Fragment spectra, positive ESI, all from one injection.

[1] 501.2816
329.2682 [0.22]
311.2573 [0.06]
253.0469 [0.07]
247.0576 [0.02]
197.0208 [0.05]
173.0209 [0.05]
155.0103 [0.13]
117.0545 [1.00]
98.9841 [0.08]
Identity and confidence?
Tentatively the lipid LPG 16:0;O (C22H45O10P, [M+H]+). (p = 0.63). tR 9.7 min.
Peak assignments: 329.2682 C19H37O4+; 311.2573 C19H35O3+; 253.0469 C8H14O7P+; 197.0208 C5H10O6P+; 173.0209 C3H10O6P+; 155.0103 C3H8O5P+; 117.0545 C5H9O3+; 98.9841 H4O4P+

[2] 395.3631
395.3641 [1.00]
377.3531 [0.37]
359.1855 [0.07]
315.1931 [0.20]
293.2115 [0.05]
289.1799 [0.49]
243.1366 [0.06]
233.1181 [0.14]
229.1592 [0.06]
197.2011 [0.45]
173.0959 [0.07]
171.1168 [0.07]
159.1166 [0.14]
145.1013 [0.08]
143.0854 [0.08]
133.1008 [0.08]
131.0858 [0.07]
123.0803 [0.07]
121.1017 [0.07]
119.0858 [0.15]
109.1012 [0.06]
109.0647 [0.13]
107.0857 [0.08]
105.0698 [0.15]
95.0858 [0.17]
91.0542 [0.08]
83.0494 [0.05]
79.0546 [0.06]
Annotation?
Tentative composition C24H47N2O2+. A better scan would help confirm this. (p = 0.76). tR 9.9 min.
Peak assignments: 395.3641 C24H47N2O2+ precursor; 377.3531 C24H45N2O+ (loss of H2O); 197.2011 C12H25N2+; 173.0959 C12H13O+; 171.1168 C13H15+; 159.1166 C12H15+; 143.0854 C11H11+; 131.0858 C10H11+; 123.0803 C8H11O+; 121.1017 C9H13+; 119.0858 C9H11+; 109.1012 C8H13+; 109.0647 C7H9O+; 107.0857 C8H11+; 105.0698 C8H9+; 95.0858 C7H11+; 91.0542 C7H7+; 83.0494 C5H7O+; 79.0546 C6H7+
Structure candidates for C24H46N2O2 [M+H]+, most likely first: 1,14-diazacyclohexacosane-2,15-dione, O=C1CCCCCCCCCCCNC(=O)CCCCCCCCCCCN1, p=25%; other, p=75%

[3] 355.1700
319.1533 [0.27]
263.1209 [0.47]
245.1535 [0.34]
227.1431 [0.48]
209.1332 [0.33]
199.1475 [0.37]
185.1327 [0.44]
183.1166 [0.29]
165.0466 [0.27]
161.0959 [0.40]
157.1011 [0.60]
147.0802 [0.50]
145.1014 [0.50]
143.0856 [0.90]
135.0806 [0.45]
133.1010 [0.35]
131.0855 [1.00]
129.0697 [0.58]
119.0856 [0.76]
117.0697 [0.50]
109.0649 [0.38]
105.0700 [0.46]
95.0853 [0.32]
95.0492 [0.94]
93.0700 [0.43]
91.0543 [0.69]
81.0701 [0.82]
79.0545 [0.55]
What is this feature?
Fragments with one fitting formula: 157.1011 C12H13+, 143.0856 C11H11+, 135.0806 C9H11O+, 131.0855 C10H11+, 129.0697 C10H9+, 119.0856 C9H11+, 117.0697 C9H9+, 109.0649 C7H9O+, 105.0700 C8H9+, 95.0853 C7H11+, 95.0492 C6H7O+, 93.0700 C7H9+, 91.0543 C7H7+, 81.0701 C6H9+, 79.0545 C6H7+. Formula candidates: C25H23O2+ 0.44. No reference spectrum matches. tR 6.7 min.

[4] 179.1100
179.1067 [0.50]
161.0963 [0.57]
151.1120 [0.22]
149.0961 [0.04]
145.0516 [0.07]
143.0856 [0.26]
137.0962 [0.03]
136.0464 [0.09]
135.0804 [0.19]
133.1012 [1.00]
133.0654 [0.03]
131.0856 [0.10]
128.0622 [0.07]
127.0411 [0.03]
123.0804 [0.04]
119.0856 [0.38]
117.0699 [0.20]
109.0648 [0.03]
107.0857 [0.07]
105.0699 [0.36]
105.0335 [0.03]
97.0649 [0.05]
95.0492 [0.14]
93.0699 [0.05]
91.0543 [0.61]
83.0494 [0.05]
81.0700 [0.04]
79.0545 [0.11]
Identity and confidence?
Formula: undetermined. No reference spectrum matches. tR 6.7 min.

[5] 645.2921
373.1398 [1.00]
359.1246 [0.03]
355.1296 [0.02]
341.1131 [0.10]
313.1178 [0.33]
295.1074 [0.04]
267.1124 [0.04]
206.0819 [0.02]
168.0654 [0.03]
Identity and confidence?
Formula candidates: C35H41N4O8+ 0.10. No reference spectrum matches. tR 6.9 min.

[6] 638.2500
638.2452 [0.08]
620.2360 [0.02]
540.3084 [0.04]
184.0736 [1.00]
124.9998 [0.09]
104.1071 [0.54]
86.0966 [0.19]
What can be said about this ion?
Fragments with one fitting formula: 104.1071 C5H14NO+, 86.0966 C5H12N+. Formula: undetermined. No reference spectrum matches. tR 8.8 min.

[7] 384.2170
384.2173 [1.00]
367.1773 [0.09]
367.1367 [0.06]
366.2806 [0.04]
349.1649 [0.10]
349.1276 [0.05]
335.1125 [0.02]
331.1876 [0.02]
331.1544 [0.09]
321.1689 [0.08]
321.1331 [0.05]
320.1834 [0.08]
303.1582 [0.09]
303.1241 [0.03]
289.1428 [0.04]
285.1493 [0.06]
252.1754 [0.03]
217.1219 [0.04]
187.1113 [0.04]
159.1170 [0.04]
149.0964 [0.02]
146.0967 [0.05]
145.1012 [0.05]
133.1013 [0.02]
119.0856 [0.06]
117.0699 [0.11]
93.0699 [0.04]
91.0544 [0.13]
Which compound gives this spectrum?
Tentative composition C23H30NO4+. (p = 0.59). tR 6.1 min.
Peak assignments: 384.2173 C23H30NO4+ precursor; 303.1582 C18H23O4+ (loss of C5H7N); 289.1428 C17H21O4+ (loss of C6H9N); 285.1493 C18H21O3+ (loss of C5H9NO); 252.1754 C18H22N+; 217.1219 C14H17O2+; 187.1113 C13H15O+; 159.1170 C12H15+; 149.0964 C10H13O+; 146.0967 C10H12N+; 119.0856 C9H11+; 117.0699 C9H9+; 93.0699 C7H9+; 91.0544 C7H7+

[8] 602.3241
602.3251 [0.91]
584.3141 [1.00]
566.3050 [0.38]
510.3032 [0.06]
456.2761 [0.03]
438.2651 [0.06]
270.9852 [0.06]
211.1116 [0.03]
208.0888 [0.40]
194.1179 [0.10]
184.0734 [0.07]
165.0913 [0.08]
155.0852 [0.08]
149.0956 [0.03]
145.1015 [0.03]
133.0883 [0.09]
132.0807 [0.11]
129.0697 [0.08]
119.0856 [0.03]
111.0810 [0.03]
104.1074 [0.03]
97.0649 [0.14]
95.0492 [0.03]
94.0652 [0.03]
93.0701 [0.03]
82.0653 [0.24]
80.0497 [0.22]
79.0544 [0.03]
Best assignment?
Neutral losses: H2O to 584.3141, 2 H2O to 566.3050. Formula candidates: C40H44NO4+ 0.51; C32H48N3O6S+ 0.13; C38H45NNaO4+ 0.11. Under C40H44NO4+: peaks explained: 584.3141 C40H42NO3+, 566.3050 C40H40NO2+, 438.2651 C27H36NO4+, 194.1179 C11H16NO2+, 165.0913 C10H13O2+, 155.0852 C12H11+, 132.0807 C9H10N+, 129.0697 C10H9+, 97.0649 C6H9O+, 82.0653 C5H8N+, 80.0497 C5H6N+. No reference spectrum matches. tR 10.6 min.

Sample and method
Source given for the study: environmental samples
Mass spectrometer: Q Exactive
Study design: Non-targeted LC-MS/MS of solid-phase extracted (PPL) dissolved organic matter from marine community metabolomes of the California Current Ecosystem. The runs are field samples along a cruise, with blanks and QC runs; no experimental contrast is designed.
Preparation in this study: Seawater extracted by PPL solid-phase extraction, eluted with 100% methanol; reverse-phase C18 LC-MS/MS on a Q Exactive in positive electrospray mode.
Sample metadata: latitude and longitude as deposited: 34.85 N, 121.57 W; material: seawater dissolved organic matter; method: C18 reverse phase, positive ESI, Q Exactive; extract: PPL solid-phase extraction, methanol elution
Study: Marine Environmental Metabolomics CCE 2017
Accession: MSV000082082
